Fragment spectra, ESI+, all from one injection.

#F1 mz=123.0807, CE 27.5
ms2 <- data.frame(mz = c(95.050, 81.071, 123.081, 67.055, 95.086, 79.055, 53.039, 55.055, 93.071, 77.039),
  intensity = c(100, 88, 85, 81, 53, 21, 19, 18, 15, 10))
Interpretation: C8H11O+; most likely C8H10O as [M+H]+. No structure assigned. Confidence 0.82.
Possible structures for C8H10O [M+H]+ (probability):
4-Ethylphenol, CCc1ccc(O)cc1, p=0.06
2-Phenylethanol, OCCc1ccccc1, p=0.03
2-Ethylphenol, CCc1ccccc1O, p=0.03
none of these, p=0.88
Annotated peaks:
53.039 C4H5+
55.055 C4H7+
67.055 C5H7+
77.039 C6H5+
79.055 C6H7+
81.071 C6H9+
93.071 C7H9+
95.050 C6H7O+
95.086 C7H11+
123.081 C8H11O+ (precursor)

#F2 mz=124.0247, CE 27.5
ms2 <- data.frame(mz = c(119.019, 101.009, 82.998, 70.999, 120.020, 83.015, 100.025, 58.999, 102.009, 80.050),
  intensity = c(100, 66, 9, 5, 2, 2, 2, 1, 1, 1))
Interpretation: Reads as magnesium adduct ion (MgC4H6NO2+). Confidence 0.91.

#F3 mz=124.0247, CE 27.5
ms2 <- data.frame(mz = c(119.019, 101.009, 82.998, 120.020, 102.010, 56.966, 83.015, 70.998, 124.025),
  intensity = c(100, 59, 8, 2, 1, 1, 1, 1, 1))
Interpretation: Reads as magnesium adduct ion (MgC4H6NO2+). Confidence 0.91.

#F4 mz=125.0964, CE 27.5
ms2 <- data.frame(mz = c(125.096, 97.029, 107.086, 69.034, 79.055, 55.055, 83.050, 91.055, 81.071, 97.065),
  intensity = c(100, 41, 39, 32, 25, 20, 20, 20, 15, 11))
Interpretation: Ion formula C8H13O+; adduct and structure open. Confidence 0.99.
Annotated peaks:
55.055 C4H7+
69.034 C4H5O+
79.055 C6H7+
81.071 C6H9+
83.050 C5H7O+
91.055 C7H7+
97.065 C6H9O+
107.086 C8H11+
125.096 C8H13O+ (precursor)

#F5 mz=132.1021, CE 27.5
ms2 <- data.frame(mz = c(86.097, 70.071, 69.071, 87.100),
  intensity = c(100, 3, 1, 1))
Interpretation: Tentatively Leucine, CC(C)CC(N)C(=O)O or a related isomer (C6H13NO2, [M+H]+). Class: Carboxylic acids and derivatives. Confidence 0.56.
Possible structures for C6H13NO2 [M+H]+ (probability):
Leucine, CC(C)CC(N)C(=O)O, p=0.56
Isoleucine, CCC(C)C(N)C(=O)O, p=0.08
none of these, p=0.36
Annotated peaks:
86.097 C5H12N+

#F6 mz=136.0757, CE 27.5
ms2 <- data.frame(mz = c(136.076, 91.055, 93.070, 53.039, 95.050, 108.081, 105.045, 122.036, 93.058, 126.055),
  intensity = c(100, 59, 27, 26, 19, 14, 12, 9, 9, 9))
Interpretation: Ion formula probably C8H10NO+. This spectrum alone may not be enough to confirm it. Confidence 0.84.
Annotated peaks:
53.039 C4H5+
91.055 C7H7+
93.070 C7H9+
95.050 C6H7O+
108.081 C7H10N+
136.076 C8H10NO+ (precursor)

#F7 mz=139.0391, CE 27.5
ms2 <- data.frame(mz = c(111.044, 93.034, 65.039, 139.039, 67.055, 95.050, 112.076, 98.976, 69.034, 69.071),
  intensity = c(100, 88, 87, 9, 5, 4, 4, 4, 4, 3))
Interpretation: Tentatively 3,4-Dihydroxybenzaldehyde, O=Cc1ccc(O)c(O)c1 (C7H6O3, [M+H]+). Confidence 0.58.
Possible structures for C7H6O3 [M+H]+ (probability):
3,4-Dihydroxybenzaldehyde, O=Cc1ccc(O)c(O)c1, p=0.58
2,3-Dihydroxybenzaldehyde, O=Cc1cccc(O)c1O, p=0.06
2,5-Dihydroxybenzaldehyde, O=Cc1cc(O)ccc1O, p=0.04
none of these, p=0.32
Annotated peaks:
65.039 C5H5+
67.055 C5H7+
93.034 C6H5O+
95.050 C6H7O+
111.044 C6H7O2+
139.039 C7H7O3+ (precursor)

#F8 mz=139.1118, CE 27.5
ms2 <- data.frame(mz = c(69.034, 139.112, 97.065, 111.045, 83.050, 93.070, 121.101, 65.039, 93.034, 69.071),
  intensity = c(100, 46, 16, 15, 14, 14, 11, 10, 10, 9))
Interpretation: Tentatively Isophorone, CC1=CC(=O)CC(C)(C)C1 (C9H14O, [M+H]+). Class: Organooxygen compounds. Confidence 0.62.
Possible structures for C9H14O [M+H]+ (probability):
Isophorone, CC1=CC(=O)CC(C)(C)C1, p=0.62
4-ethyl-3,4-dimethylcyclopent-2-en-1-one, CCC1(C)CC(=O)C=C1C, p=0.08
2-ethylidene-4,4-dimethylcyclopentan-1-one, CC=C1CC(C)(C)CC1=O, p=0.05
5-ethyl-3-methylcyclohex-2-en-1-one, CCC1CC(=O)C=C(C)C1, p=0.04
3,6-dimethylcyclohept-2-en-1-one, CC1=CC(=O)CC(C)CC1, p=0.04
none of these, p=0.17
Annotated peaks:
65.039 C5H5+
69.034 C4H5O+
69.071 C5H9+
83.050 C5H7O+
93.070 C7H9+
97.065 C6H9O+
121.101 C9H13+
139.112 C9H15O+ (precursor)

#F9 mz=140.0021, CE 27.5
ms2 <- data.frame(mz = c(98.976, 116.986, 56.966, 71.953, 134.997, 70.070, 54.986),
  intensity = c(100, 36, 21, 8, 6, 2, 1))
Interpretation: Likely inorganic or metal-containing ion. Confidence 0.80.

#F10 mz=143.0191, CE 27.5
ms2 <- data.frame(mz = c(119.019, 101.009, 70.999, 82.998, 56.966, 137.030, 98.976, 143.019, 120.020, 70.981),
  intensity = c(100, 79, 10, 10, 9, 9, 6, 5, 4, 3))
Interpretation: Reads as magnesium adduct ion (MgC4H7O4+). Confidence 0.52.

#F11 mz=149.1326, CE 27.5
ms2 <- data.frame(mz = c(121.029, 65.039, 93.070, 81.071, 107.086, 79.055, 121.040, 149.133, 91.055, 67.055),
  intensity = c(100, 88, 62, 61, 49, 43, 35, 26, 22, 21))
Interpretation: Ion formula C11H17+; adduct and structure open. Confidence 1.00.
Annotated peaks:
65.039 C5H5+
67.055 C5H7+
79.055 C6H7+
81.071 C6H9+
91.055 C7H7+
93.070 C7H9+
107.086 C8H11+
149.133 C11H17+ (precursor)

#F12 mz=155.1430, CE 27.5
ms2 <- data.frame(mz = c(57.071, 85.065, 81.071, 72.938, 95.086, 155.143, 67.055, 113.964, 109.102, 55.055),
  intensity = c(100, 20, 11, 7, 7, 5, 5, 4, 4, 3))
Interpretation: C10H19O+; most likely C10H18O as [M+H]+. No structure assigned. Confidence 0.84.
Annotated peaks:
57.071 C4H9+
67.055 C5H7+
81.071 C6H9+
85.065 C5H9O+
95.086 C7H11+
109.102 C8H13+
155.143 C10H19O+ (precursor)

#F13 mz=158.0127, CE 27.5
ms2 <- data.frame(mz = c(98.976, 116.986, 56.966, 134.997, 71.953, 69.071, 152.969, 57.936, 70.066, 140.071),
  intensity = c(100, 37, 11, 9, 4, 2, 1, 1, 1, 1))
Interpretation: Reads as calcium adduct ion (CaC4H8NO3+). Confidence 0.91.

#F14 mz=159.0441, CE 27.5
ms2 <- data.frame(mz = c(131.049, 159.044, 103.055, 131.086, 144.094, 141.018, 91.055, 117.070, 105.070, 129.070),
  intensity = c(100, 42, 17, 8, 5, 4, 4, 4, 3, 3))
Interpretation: Ion formula probably C10H7O2+. This spectrum alone may not be enough to confirm it. Confidence 0.84.
Possible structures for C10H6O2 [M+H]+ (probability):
1,4-Naphthoquinone, O=C1C=CC(=O)c2ccccc21, p=0.25
1,2-Naphthoquinone, O=C1C=Cc2ccccc2C1=O, p=0.15
none of these, p=0.60
Annotated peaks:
103.055 C8H7+
131.049 C9H7O+
159.044 C10H7O2+ (precursor)

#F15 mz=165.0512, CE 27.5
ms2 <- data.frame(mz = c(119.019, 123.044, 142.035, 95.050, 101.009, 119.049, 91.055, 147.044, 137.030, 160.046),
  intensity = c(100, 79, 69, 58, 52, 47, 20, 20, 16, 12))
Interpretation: Reads as magnesium adduct ion (MgC6H9N2O2+). Confidence 0.69.

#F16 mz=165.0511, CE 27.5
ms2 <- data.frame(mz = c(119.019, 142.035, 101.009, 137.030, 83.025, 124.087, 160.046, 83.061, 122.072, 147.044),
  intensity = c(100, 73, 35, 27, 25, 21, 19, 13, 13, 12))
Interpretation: Unassigned.

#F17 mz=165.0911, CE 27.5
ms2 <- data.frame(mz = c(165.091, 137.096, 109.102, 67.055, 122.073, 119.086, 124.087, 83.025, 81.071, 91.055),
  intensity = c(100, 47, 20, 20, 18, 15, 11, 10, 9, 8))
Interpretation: Tentatively Duroquinone, CC1=C(C)C(=O)C(C)=C(C)C1=O (C10H12O2, [M+H]+). Confidence 0.57.
Possible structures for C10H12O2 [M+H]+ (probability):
Duroquinone, CC1=C(C)C(=O)C(C)=C(C)C1=O, p=0.57
none of these, p=0.43
Annotated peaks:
67.055 C5H7+
81.071 C6H9+
91.055 C7H7+
109.102 C8H13+
119.086 C9H11+
122.073 C8H10O+•
137.096 C9H13O+
165.091 C10H13O2+ (precursor)

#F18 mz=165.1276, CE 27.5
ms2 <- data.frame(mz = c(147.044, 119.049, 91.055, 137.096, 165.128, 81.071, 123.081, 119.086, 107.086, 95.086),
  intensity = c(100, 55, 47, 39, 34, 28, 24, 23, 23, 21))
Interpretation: Ion formula C11H17O+; adduct and structure open. Confidence 1.00.
Annotated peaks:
81.071 C6H9+
91.055 C7H7+
95.086 C7H11+
107.086 C8H11+
119.086 C9H11+
123.081 C8H11O+
137.096 C9H13O+
165.128 C11H17O+ (precursor)

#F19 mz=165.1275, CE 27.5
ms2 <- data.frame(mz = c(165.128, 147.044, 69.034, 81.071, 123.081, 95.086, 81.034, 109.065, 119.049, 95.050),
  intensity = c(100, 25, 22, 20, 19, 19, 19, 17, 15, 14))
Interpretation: Ion formula C11H17O+; adduct and structure open. Confidence 1.00.
Annotated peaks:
69.034 C4H5O+
81.034 C5H5O+
81.071 C6H9+
95.050 C6H7O+
95.086 C7H11+
109.065 C7H9O+
123.081 C8H11O+
165.128 C11H17O+ (precursor)

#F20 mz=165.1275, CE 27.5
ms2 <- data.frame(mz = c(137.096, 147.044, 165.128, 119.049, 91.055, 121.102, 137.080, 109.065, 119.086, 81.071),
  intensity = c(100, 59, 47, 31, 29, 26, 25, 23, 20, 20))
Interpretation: Neutral losses: C2H4 to 137.096, C2H6O to 119.086, C4H8 to 109.065. Small ions: 137.096 C9H13O+, 121.102 C9H13+, 119.086 C9H11+, 109.065 C7H9O+, 91.055 C7H7+. Possible markers: 91.055 (benzyl or tropylium).

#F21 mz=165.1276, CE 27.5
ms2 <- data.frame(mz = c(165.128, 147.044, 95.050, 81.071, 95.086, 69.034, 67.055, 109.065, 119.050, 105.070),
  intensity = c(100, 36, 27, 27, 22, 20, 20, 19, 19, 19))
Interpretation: Ion formula C11H17O+; adduct and structure open. Confidence 1.00.
Annotated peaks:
67.055 C5H7+
69.034 C4H5O+
81.071 C6H9+
95.050 C6H7O+
95.086 C7H11+
105.070 C8H9+
109.065 C7H9O+
165.128 C11H17O+ (precursor)

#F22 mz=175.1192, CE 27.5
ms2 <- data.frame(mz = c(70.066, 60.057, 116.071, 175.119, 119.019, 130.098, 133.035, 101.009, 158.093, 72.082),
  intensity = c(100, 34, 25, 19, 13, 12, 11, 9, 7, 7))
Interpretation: [M+H]+ of C6H14N4O2, probably Arginine, NC(N)=NCCCC(N)C(=O)O. Class: Carboxylic acids and derivatives. Confidence 0.85.
Possible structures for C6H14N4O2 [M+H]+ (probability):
Arginine, NC(N)=NCCCC(N)C(=O)O, p=0.85
none of these, p=0.15
Annotated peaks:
70.066 C4H8N+
72.082 C4H10N+
116.071 C5H10NO2+
130.098 C5H12N3O+
158.093 C6H12N3O2+
175.119 C6H15N4O2+ (precursor)

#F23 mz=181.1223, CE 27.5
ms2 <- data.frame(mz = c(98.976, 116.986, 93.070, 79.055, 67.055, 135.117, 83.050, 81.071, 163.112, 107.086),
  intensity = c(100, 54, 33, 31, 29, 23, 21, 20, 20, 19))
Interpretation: Ion formula C11H17O2+; adduct and structure open. Confidence 1.00.
Annotated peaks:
67.055 C5H7+
79.055 C6H7+
81.071 C6H9+
83.050 C5H7O+
93.070 C7H9+
107.086 C8H11+
135.117 C10H15+
163.112 C11H15O+

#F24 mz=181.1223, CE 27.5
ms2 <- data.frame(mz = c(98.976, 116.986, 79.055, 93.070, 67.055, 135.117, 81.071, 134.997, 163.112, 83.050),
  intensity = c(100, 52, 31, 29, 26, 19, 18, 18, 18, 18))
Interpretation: Ion formula C11H17O2+; adduct and structure open. Confidence 1.00.
Annotated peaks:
67.055 C5H7+
79.055 C6H7+
81.071 C6H9+
83.050 C5H7O+
93.070 C7H9+
135.117 C10H15+
163.112 C11H15O+

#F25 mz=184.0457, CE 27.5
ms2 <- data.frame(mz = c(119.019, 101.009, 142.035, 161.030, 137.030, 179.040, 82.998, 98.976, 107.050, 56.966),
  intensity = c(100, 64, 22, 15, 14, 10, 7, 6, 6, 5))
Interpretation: Reads as magnesium adduct ion (MgC6H10NO4+). Confidence 0.63.

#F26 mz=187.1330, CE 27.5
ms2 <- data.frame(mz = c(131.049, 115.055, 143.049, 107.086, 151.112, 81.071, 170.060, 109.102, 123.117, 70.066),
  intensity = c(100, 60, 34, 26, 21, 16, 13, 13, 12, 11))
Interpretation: Neutral losses: 2 H2O to 151.112, CH2O2 + H2O to 123.117. Small ions: 123.117 C9H15+, 109.102 C8H13+.

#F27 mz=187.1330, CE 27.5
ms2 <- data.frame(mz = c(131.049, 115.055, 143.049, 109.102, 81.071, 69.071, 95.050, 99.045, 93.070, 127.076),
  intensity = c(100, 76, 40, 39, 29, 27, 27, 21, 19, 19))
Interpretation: Small ions: 127.076 C7H11O2+, 109.102 C8H13+, 99.045 C5H7O2+, 81.071 C6H9+.

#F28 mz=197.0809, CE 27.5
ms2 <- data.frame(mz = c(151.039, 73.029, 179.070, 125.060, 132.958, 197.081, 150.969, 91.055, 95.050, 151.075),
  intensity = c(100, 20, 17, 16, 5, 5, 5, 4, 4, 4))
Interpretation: Tentatively beta-Hydroxypropiovanillone, COc1cc(C(=O)CCO)ccc1O (C10H12O4, [M+H]+). Class: Organooxygen compounds. Confidence 0.62.
Possible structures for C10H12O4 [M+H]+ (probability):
beta-Hydroxypropiovanillone, COc1cc(C(=O)CCO)ccc1O, p=0.62
none of these, p=0.38
Annotated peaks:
73.029 C3H5O2+
125.060 C7H9O2+
151.039 C8H7O3+
197.081 C10H13O4+ (precursor)

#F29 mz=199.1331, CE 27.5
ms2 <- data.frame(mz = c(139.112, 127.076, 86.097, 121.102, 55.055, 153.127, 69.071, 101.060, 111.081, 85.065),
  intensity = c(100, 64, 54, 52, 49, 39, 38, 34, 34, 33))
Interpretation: Neutral losses: CH2O2 to 153.127, C2H4O2 to 139.112. Small ions: 153.127 C10H17O+, 139.112 C9H15O+, 127.076 C7H11O2+, 121.102 C9H13+, 111.081 C7H11O+, 101.060 C5H9O2+, 85.065 C5H9O+.

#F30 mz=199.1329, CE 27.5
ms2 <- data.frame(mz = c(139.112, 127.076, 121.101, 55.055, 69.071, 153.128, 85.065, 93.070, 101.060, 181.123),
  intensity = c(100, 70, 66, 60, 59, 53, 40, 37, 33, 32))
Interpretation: Neutral losses: H2O to 181.123, CH2O2 to 153.128, C2H4O2 to 139.112. Small ions: 153.128 C10H17O+, 139.112 C9H15O+, 127.076 C7H11O2+, 121.101 C9H13+, 101.060 C5H9O2+, 93.070 C7H9+, 85.065 C5H9O+.

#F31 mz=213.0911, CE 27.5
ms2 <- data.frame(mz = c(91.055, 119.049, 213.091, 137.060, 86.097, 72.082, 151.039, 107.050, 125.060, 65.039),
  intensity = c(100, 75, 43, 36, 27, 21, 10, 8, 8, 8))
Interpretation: Small ions: 107.050 C7H7O+, 91.055 C7H7+, 86.097 C5H12N+. Possible markers: 91.055 (benzyl or tropylium), 86.097 (leucine or isoleucine immonium).

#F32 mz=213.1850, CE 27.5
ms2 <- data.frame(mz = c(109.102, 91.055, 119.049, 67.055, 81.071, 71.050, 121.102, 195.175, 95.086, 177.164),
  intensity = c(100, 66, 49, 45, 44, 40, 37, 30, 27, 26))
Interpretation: C13H25O2+; most likely C13H24O2 as [M+H]+. No structure assigned. Confidence 0.85.
Annotated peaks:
67.055 C5H7+
71.050 C4H7O+
81.071 C6H9+
91.055 C7H7+
95.086 C7H11+
109.102 C8H13+
177.164 C13H21+
195.175 C13H23O+

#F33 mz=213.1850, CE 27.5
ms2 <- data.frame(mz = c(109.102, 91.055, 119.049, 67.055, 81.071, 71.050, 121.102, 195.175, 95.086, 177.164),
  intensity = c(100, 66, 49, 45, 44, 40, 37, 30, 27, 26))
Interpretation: C13H25O2+; most likely C13H24O2 as [M+H]+. No structure assigned. Confidence 0.85.
Annotated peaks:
67.055 C5H7+
71.050 C4H7O+
81.071 C6H9+
91.055 C7H7+
95.086 C7H11+
109.102 C8H13+
177.164 C13H21+
195.175 C13H23O+

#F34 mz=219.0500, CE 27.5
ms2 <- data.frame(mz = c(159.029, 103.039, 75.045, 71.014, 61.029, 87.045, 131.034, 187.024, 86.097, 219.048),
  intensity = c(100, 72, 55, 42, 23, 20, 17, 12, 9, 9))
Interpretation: C8H11O7+; most likely C8H10O7 as [M+H]+. No structure assigned. Confidence 0.90.
Annotated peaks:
61.029 C2H5O2+
71.014 C3H3O2+
75.045 C3H7O2+
87.045 C4H7O2+
103.039 C4H7O3+
131.034 C5H7O4+
159.029 C6H7O5+
187.024 C7H7O6+
219.048 C8H11O7+ (precursor)

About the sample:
Study organism: Bletilla striata
Mass spectrometer: Q Exactive
Title: Reference metabolome of Bletilla striata, several tissues, redundant spectra removed
